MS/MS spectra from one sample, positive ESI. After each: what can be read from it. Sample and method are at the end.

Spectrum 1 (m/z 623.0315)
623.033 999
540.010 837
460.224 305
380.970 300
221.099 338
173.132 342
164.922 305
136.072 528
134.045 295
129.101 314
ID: By mass alone: 173.132 C13H17+. Formula: undetermined. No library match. Retention time: 304 s.

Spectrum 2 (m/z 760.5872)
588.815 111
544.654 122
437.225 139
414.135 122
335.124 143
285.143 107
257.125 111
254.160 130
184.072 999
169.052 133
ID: Formula: undetermined. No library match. Retention time: 305 s.

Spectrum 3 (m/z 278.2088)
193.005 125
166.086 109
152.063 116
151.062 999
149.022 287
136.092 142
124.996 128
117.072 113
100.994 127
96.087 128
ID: Tentatively 2-Ethylhexyl 4-(dimethylamino)benzoate, CCCCC(CC)COC(=O)c1ccc(N(C)C)cc1 (C17H27NO2, [M+H]+). Some main peaks are unassigned, so the spectrum may be mixed. Retention time: 307 s.

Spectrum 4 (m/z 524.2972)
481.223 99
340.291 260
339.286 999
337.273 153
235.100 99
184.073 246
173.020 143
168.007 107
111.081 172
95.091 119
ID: By mass alone: 111.081 C7H11O+. Formula: undetermined. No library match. Retention time: 365 s.

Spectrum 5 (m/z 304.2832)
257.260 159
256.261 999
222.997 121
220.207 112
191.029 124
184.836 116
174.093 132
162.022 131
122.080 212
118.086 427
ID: Tentative composition C17H38NO3+. Estimated probability 0.87. Retention time: 367 s.

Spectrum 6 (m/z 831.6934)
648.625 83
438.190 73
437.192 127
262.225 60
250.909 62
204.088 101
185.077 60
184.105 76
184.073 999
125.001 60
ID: Assigned ions: 648.625 C42H82NO3+, 184.073 C5H15NO4P+. A weak lead: SM 42:1;O3, C47H95N2O7P, [M+H]+. Estimated probability 0.57. Retention time: 388 s.

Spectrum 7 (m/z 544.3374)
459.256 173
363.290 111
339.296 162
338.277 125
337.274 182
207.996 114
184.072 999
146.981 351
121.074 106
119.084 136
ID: The ion is C28H51NO7P+. This scan alone may not settle the call. Estimated probability 0.96. Retention time: 393 s.

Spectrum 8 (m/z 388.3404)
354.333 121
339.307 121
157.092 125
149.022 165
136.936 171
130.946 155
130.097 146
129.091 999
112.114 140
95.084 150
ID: Tentative composition C22H46NO4+. Some main peaks are unassigned, so the spectrum may be mixed. Retention time: 403 s.

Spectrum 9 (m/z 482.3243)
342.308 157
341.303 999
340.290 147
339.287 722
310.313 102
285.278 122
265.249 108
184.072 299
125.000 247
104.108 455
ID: Tentative composition C27H48NO4S+. This spectrum alone may not be enough to confirm it. Estimated probability 0.62. Retention time: 411 s.

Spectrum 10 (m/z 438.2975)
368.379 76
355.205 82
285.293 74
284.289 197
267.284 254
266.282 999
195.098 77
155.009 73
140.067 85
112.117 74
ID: Tentative composition C21H45NO6P+. Estimated probability 0.59. Retention time: 415 s.

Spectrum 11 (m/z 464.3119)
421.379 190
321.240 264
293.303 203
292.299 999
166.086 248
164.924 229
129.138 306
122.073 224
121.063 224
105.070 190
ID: By mass alone: 129.138 C7H17N2+, 105.070 C8H9+. Formula: undetermined. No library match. Retention time: 423 s.

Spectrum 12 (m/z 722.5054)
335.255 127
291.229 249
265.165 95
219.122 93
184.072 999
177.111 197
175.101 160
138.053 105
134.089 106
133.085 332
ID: Tentative composition C41H73NO7P+. Estimated probability 0.57. Retention time: 430 s.

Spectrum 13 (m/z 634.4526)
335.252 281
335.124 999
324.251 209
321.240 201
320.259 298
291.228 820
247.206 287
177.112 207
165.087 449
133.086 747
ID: Fragment formulas: 324.251 C19H34NO3+, 320.259 C20H34NO2+, 247.206 C17H27O+, 133.086 C6H13O3+. Tentative composition C33H64NO10+. Retention time: 431 s.

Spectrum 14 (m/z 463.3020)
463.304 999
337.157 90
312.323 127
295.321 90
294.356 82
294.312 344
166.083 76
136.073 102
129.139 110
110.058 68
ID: By mass alone: 129.139 C7H17N2+. Formula: undetermined. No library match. Retention time: 433 s.

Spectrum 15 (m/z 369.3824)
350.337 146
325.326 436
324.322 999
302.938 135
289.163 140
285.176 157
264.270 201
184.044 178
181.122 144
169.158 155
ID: Tentative composition C23H49N2O+. Some main peaks are unassigned, so the spectrum may be mixed. Retention time: 444 s.

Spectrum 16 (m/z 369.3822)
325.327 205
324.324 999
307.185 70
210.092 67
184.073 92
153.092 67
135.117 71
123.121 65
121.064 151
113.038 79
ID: Neutral losses: C2H7N to 324.324. C23H49N2O+; most likely C23H48N2O as [M+H]+. No structure assigned. Estimated probability 0.90. Retention time: 445 s.
Chance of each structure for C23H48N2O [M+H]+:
Stearamidopropyl dimethylamine, CCCCCCCCCCCCCCCCCC(=O)NCCCN(C)C (31%)
N-[3-(dimethylamino)propyl]-16-methylheptadecanamide, CC(C)CCCCCCCCCCCCCCC(=O)NCCCN(C)C (12%)
something else (57%)

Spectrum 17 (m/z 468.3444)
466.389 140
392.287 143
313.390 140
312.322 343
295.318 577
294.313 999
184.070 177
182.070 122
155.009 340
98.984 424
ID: Tentative composition C23H51NO6P+. Retention time: 446 s.

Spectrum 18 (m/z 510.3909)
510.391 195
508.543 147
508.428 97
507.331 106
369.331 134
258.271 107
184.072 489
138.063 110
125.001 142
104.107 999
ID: A weak lead: LPC O-18:0, C26H56NO6P, [M+H]+. Estimated probability 0.57. Retention time: 446 s.

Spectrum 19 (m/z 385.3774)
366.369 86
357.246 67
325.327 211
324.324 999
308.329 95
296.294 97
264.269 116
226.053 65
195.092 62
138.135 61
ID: Candidate ion formulas, none certain: C23H49N2O2+ (score 0.10, explains 31%). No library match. Retention time: 454 s.

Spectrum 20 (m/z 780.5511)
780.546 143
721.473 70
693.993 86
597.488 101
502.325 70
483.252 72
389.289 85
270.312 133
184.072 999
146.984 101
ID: C44H79NO8P+; most likely C44H78NO8P as [M+H]+. No structure assigned. Likely class: Glycerophospholipids. Estimated probability 0.86. Retention time: 461 s.

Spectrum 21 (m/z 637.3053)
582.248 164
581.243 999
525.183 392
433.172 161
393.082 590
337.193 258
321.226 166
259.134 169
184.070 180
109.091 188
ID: Neutral losses: C4H8 to 581.243. Formula: undetermined. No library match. Retention time: 498 s.

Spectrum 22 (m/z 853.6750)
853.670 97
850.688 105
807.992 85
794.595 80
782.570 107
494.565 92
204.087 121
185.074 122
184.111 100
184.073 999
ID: Tentative composition C49H94N2O7P+. Retention time: 516 s.

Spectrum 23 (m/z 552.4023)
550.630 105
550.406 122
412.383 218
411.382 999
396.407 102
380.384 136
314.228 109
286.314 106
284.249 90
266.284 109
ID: Tentative composition C28H59NO7P+. This scan alone may not settle the call. Estimated probability 0.73. Retention time: 531 s.

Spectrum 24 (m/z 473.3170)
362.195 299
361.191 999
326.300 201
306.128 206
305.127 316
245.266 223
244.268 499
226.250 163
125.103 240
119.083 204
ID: Formula: undetermined. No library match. Retention time: 547 s.

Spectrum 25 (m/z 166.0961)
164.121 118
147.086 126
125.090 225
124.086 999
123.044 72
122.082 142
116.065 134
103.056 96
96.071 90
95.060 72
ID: Neutral losses: C2H2O to 124.086. C8H12N3O+; most likely C8H11N3O as [M+H]+. No structure assigned. This scan alone may not settle the call. Estimated probability 0.80. Retention time: 556 s.

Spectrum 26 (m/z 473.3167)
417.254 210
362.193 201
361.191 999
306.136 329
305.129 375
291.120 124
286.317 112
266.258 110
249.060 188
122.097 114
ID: Neutral losses: C4H8 to 417.254. C29H46O3P+; most likely C29H45O3P as [M+H]+. No structure assigned. Likely class: Benzene and substituted derivatives. This scan alone may not settle the call. Estimated probability 0.87. Retention time: 564 s.
Chance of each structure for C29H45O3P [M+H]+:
CC(C)(C)c1ccc(OP(C)(=O)Oc2ccc(C(C)(C)C)cc2C(C)(C)C)c(C(C)(C)C)c1 (22%)
bis(2,4-ditert-butylphenyl) methyl phosphite, COP(Oc1ccc(C(C)(C)C)cc1C(C)(C)C)Oc1ccc(C(C)(C)C)cc1C(C)(C)C (12%)
Cc1cc(C(C)(C)C)c(OP(O)Oc2ccc(C(C)(C)C)cc2C(C)(C)C)c(C(C)(C)C)c1 (10%)
something else (56%)

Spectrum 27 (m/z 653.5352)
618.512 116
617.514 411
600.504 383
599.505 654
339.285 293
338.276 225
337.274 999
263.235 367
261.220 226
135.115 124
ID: Neutral losses: 2 H2O to 617.514, 3 H2O to 599.505. Tentative composition C39H73O7+. Retention time: 565 s.

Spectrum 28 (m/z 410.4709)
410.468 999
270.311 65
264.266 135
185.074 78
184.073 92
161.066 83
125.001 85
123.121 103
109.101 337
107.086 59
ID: By mass alone: 109.101 C8H13+, 107.086 C8H11+. Formula: undetermined. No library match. Retention time: 568 s.

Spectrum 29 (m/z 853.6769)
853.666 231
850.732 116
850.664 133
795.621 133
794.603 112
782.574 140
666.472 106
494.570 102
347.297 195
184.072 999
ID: Neutral losses: C3H9N to 794.603. Tentative composition C49H94N2O7P+. Retention time: 571 s.

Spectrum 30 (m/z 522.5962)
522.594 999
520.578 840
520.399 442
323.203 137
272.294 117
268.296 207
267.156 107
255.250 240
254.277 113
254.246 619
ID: Tentative composition C36H76N+. Retention time: 577 s.

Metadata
Organism or sample type: Homo sapiens
Mass spectrometer: maXis
This injection: dose: pH 7; clinical group: cystic fibrosis; material: cystic fibrosis sputum; treatment: culture in medium at set pH
Dataset: WinCF pH Experiment Dec 2015
Keywords: Cystic Fibrosis
Repository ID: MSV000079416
